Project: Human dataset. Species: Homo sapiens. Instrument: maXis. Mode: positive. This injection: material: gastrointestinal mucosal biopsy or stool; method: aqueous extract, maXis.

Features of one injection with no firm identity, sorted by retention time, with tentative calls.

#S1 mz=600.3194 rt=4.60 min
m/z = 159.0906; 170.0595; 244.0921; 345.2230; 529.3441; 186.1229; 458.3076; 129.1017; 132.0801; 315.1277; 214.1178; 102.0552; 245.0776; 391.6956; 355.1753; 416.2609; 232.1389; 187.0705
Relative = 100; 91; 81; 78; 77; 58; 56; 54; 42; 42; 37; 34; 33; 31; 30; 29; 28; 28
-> Fragments with one fitting formula: 132.0801 C9H10N+, 102.0552 C4H8NO2+. Formula: undetermined. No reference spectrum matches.

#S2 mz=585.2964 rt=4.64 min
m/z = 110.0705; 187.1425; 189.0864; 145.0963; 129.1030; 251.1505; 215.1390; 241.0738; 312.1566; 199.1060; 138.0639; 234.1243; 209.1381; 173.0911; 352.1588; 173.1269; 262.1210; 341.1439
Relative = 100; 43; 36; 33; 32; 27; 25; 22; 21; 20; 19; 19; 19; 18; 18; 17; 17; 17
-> Fragments with one fitting formula: 145.0963 C6H13N2O2+. Formula: undetermined. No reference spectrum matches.

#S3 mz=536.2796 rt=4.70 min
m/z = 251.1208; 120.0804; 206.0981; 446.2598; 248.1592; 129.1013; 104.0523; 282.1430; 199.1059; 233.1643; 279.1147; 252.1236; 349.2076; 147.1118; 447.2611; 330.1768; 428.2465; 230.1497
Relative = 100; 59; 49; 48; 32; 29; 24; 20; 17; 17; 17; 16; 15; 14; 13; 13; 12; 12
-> Fragments with one fitting formula: 147.1118 C6H15N2O2+. Formula: undetermined. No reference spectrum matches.

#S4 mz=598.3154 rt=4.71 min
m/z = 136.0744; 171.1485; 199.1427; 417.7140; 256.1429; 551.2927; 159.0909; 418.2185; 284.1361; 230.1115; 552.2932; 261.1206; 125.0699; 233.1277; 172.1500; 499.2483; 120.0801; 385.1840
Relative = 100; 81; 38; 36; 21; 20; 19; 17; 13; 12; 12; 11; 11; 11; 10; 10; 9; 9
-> Fragments with one fitting formula: 159.0909 C10H11N2+. Formula: undetermined. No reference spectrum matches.

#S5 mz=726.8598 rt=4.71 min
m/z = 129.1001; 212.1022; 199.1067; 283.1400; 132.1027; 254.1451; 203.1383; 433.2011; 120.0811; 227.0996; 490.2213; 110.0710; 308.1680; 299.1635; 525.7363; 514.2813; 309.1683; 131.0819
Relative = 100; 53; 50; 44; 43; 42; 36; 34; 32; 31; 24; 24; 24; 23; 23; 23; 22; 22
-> Fragments with one fitting formula: 132.1027 C6H14NO2+. Formula: undetermined. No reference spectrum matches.

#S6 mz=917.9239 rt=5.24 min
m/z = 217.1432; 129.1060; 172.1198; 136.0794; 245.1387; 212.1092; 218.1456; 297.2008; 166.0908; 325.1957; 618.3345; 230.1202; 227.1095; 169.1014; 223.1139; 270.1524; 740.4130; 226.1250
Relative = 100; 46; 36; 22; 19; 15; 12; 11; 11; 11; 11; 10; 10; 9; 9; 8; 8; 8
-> Fragments with one fitting formula: 169.1014 C13H13+. Formula: undetermined. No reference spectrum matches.

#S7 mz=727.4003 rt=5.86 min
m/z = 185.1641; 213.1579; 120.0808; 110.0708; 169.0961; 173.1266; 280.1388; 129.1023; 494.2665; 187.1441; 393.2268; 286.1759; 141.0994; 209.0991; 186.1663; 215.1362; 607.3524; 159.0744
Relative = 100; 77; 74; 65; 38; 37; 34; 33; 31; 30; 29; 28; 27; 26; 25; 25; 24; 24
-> Formula: undetermined. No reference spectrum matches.

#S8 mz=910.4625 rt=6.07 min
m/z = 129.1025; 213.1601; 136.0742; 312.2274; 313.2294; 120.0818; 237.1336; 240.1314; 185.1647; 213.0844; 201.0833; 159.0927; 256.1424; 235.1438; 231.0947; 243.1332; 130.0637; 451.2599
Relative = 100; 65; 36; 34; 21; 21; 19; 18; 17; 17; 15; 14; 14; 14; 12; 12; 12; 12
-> Formula: undetermined. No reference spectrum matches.

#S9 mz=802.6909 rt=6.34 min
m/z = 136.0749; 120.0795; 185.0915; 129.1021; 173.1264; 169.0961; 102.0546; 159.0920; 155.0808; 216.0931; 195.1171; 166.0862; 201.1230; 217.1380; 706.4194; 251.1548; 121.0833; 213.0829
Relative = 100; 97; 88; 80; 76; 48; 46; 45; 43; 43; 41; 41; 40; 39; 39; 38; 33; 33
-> Best ion formula, uncertain: C50H92NO6+. A better scan would help confirm this. Some main peaks are unassigned, so the spectrum may be mixed.

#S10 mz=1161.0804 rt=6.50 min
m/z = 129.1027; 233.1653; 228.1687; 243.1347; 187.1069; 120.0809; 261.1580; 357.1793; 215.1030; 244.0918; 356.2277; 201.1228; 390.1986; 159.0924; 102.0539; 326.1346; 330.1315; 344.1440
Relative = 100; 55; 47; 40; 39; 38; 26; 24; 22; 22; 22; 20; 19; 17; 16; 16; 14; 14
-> Fragments with one fitting formula: 102.0539 C4H8NO2+. Formula: undetermined. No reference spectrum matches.

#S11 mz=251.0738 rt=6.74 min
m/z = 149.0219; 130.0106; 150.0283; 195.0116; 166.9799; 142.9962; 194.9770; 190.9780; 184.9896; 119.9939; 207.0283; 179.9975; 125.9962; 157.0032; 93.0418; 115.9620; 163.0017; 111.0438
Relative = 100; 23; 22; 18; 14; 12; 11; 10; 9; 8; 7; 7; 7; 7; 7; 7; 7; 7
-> Mass differences fit C4H8 to 195.0116. Formula: undetermined. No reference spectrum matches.

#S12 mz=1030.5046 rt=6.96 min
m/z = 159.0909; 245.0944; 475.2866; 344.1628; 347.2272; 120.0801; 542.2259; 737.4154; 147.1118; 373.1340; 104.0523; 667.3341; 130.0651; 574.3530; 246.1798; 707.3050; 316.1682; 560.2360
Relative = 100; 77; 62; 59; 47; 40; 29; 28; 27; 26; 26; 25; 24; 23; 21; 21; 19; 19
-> Fragments with one fitting formula: 147.1118 C6H15N2O2+, 130.0651 C9H8N+. Formula: undetermined. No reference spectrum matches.

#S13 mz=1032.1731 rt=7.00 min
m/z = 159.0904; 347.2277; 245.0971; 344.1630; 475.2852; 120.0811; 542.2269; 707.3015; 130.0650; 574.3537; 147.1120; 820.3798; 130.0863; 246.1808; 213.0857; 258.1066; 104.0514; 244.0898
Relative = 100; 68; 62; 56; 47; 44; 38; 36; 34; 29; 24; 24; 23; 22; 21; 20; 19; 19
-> Fragments with one fitting formula: 130.0650 C9H8N+. Formula: undetermined. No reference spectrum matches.

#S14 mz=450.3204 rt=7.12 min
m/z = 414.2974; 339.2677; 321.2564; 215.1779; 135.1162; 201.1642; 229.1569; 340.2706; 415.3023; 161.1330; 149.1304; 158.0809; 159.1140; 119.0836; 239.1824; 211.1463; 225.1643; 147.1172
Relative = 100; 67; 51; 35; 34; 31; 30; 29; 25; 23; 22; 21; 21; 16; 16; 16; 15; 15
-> Mass differences fit 2 H2O to 414.2974. Peaks explained: 414.2974 C26H40NO3+, 339.2677 C24H35O+. Tentatively Glycoursodeoxycholic acid, CC(CCC(=O)NCC(=O)O)C1CCC2C3C(O)CC4CC(O)CCC4(C)C3CCC12C (C26H43NO5, [M+H]+). Class: Steroids and steroid derivatives. Estimated probability 0.66.
Candidates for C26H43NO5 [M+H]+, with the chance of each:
Glycoursodeoxycholic acid, CC(CCC(=O)NCC(=O)O)C1CCC2C3C(O)CC4CC(O)CCC4(C)C3CCC12C: 66%
glycodeoxycholic acid, CC(CCC(=O)NCC(=O)O)C1CCC2C3CCC4CC(O)CCC4(C)C3CC(O)C12C: 3%
other: 31%

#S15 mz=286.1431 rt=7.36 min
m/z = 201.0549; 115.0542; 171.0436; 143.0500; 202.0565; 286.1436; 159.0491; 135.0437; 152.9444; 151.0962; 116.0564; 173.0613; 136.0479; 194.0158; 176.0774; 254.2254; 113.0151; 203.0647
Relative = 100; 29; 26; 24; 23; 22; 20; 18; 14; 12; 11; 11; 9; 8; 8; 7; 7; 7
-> Ion formula C17H20NO3+; adduct and structure open. A better scan would help confirm this. Estimated probability 0.98.

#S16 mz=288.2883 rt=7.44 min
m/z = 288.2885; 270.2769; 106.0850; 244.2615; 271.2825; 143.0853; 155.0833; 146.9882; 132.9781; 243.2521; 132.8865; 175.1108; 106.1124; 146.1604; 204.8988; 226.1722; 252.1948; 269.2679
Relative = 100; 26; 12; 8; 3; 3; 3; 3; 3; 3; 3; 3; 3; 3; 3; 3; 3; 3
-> Mass differences fit H2O to 270.2769. Best ion formula, uncertain: C17H38NO2+. Estimated probability 0.86.

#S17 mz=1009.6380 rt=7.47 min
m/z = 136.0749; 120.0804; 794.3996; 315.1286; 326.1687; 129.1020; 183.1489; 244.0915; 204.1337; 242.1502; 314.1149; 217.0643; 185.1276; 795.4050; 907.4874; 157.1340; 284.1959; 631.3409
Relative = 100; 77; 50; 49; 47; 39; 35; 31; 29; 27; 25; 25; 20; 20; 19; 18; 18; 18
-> Fragments with one fitting formula: 157.1340 C8H17N2O+. Formula: undetermined. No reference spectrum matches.

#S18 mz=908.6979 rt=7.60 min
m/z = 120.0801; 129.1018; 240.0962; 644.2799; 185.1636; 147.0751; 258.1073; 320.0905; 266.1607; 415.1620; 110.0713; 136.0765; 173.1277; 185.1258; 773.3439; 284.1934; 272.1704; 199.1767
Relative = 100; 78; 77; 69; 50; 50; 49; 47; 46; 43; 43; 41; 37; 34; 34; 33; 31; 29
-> Fragments with one fitting formula: 147.0751 C5H11N2O3+, 136.0765 C8H10NO+. Formula: undetermined. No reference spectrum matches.

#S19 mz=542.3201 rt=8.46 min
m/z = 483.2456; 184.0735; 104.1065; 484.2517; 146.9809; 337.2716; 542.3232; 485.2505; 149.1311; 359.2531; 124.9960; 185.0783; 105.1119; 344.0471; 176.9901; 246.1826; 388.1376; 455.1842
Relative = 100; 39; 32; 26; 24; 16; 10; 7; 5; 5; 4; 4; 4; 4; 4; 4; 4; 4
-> Mass differences fit C3H9N to 483.2456. Ion C26H50NNaO7P+, likely [M+Na]+ of C26H50NO7P; structure open. Estimated probability 0.95.

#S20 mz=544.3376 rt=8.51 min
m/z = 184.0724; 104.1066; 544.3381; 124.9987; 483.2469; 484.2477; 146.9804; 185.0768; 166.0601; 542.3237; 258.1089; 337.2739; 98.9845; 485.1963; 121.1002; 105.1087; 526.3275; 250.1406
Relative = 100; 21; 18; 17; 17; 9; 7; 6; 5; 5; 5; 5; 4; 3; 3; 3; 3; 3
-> Probably LPC 20:4, C28H50NO7P, as [M+H]+. Estimated probability 0.85.

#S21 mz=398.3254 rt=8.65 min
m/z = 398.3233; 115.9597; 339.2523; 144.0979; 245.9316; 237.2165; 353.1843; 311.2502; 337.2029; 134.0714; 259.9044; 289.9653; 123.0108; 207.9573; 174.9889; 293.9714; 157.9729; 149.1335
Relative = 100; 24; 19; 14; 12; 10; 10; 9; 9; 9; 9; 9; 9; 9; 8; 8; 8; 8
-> Mass differences fit C3H9N to 339.2523. Best ion formula, uncertain: C23H44NO4+. A better scan would help confirm this.

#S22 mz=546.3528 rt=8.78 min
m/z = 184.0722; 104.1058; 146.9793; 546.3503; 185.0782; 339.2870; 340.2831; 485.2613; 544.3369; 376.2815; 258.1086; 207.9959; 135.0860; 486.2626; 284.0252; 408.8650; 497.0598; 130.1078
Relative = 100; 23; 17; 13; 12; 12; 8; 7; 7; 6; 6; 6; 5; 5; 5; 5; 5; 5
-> Ion C28H53NO7P+, likely [M+H]+ of C28H52NO7P; structure open. Estimated probability 0.79.

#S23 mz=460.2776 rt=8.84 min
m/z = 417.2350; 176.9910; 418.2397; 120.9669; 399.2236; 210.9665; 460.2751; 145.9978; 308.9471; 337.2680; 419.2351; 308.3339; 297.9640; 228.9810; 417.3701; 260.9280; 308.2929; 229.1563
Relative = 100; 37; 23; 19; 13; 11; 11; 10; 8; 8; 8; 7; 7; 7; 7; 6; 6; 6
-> Probably LPE O-16:1, C21H44NO6P, as [M+Na]+. Estimated probability 0.76.

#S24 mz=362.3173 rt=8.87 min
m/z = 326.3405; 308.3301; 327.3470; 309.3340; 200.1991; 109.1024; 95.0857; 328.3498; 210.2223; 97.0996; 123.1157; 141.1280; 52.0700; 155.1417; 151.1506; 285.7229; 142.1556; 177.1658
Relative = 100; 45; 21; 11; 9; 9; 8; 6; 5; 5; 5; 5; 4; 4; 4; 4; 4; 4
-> Mass differences fit HCl to 326.3405. Best ion formula, uncertain: C21H45ClNO+. Estimated probability 0.59.

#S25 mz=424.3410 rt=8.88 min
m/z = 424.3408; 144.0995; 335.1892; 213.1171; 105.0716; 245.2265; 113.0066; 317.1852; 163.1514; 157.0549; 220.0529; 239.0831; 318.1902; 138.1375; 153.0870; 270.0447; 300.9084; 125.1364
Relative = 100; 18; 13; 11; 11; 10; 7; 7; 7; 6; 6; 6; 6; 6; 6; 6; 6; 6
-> Ion formula C25H46NO4+; adduct and structure open. A better scan would help confirm this.
